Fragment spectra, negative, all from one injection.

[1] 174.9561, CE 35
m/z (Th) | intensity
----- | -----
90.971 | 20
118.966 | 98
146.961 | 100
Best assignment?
Likely calcium adduct ion: CaC3H3O6-. (p = 0.89). Eluted at 340 s.

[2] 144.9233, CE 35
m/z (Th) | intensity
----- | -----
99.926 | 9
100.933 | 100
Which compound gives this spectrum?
Reads as inorganic or metal-containing ion. (p = 0.80). Eluted at 340 s.

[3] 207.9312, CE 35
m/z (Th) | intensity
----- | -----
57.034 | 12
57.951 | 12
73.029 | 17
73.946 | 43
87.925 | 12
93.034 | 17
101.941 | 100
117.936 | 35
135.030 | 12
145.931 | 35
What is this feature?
Reads as inorganic or metal-containing ion. (p = 0.80). Eluted at 339 s.

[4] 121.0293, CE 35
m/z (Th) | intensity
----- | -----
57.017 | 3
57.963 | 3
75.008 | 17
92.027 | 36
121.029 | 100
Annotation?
Ion formula probably C7H5O2-. (p = 0.54). Eluted at 339 s.
Structure candidates for C7H6O2 [M-H]-, most likely first: 4-hydroxybenzaldehyde, O=Cc1ccc(O)cc1, p=0.36; not listed, p=0.64

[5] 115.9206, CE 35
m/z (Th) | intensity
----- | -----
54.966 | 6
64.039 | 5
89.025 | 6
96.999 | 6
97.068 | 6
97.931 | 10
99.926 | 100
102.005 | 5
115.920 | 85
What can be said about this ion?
Reads as inorganic or metal-containing ion. (p = 0.80). Eluted at 341 s.

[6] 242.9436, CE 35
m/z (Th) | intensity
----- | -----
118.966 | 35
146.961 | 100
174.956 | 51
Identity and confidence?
Reads as inorganic or metal-containing ion. A better scan would help confirm this. (p = 0.78). Eluted at 339 s.

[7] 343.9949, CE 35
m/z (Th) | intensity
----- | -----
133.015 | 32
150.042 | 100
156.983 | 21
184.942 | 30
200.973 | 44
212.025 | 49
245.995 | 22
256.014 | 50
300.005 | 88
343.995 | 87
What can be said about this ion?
Reads as inorganic or metal-containing ion. A better scan would help confirm this. (p = 0.78). Eluted at 339 s.

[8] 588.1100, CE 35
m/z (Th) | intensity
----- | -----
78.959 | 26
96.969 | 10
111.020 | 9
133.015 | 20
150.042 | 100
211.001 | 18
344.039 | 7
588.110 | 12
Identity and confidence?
Peaks explained: 211.001 C5H8O7P-, 150.042 C5H4N5O-, 96.969 H2O4P-, 78.959 O3P-. Likely formula C19H24N7O13P ([M-H]-, ion C19H23N7O13P-). Class: Purine nucleotides. (p = 0.78). Eluted at 340 s.
Structure candidates for C19H24N7O13P [M-H]-, most likely first: Nc1nc2c(ncn2C2OC(CO)C(OP(=O)(O)OCC3OC(n4ccc(=O)[nH]c4=O)C(O)C3O)C2O)c(=O)[nH]1, p=0.30; Nc1nc2c(ncn2C2OC(COP(=O)(O)OC3C(CO)OC(n4ccc(=O)[nH]c4=O)C3O)C(O)C2O)c(=O)[nH]1, p=0.09; N=c1nc(O)c2ncn(C3OC(COP(=O)(O)OC4C(O)C(CO)OC4n4ccc(O)nc4=O)C(O)C3O)c2[nH]1, p=0.07; not listed, p=0.54

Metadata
Organism or sample type: Homo sapiens
Acquired on: Thermo Fusion Tribrid Orbitrap
Preparation in this study: Biopsies (~5 mg) homogenised in 80% methanol, centrifuged, dried, reconstituted in 15% acetonitrile; reversed-phase UPLC CSH C18 on Orbitrap Fusion Tribrid, untargeted LC-MS.
This injection: material: colon biopsy; clinical group: ulcerative colitis; treatment: after FMT-AID; chromatography: Reversed phase; ACQUITY UPLC CSH C18 (100 x 1 mm, 1.7 um); sample source: Biopsy
Project: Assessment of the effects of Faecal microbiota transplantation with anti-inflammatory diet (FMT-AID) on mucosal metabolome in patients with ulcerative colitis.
